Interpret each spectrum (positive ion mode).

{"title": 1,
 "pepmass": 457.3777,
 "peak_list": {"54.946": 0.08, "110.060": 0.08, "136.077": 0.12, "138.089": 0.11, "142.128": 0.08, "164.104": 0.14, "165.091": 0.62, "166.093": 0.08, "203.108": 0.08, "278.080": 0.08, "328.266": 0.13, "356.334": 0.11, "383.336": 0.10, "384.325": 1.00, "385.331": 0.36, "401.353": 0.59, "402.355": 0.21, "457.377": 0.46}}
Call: Tentative composition C29H49N2O2+. Retention time: 12.2 min.
Fragment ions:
- 110.060 C6H8NO+
- 165.091 C10H13O2+
- 384.325 C26H42NO+
- 401.353 C26H45N2O+
- 457.377 C29H49N2O2+ (precursor)

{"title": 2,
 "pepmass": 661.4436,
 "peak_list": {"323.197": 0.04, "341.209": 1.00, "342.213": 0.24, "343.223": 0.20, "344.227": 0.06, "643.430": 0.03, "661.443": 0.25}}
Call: Ranked ion formulas (unconfirmed): C37H61N2O8+ (92% of fragment height). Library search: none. Retention time: 12.5 min.

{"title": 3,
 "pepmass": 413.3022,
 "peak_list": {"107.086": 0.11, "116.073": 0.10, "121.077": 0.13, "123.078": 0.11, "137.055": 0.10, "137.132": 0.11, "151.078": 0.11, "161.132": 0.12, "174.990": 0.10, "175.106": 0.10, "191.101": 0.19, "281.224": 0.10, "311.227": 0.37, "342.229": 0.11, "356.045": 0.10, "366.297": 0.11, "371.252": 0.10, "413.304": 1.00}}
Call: Fragments with one fitting formula: 161.132 C12H17+, 137.132 C10H17+, 107.086 C8H11+. No formula scored well. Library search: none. Retention time: 12.5 min.

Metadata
Organisms in the study include: Homo sapiens, Rattus norvegicus
MS platform: maXis
Preparation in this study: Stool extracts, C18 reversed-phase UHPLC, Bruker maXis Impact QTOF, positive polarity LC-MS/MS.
Material: stool
Method: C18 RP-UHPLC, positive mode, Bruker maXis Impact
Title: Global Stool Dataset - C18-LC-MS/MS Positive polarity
Tags: Stool
Accession: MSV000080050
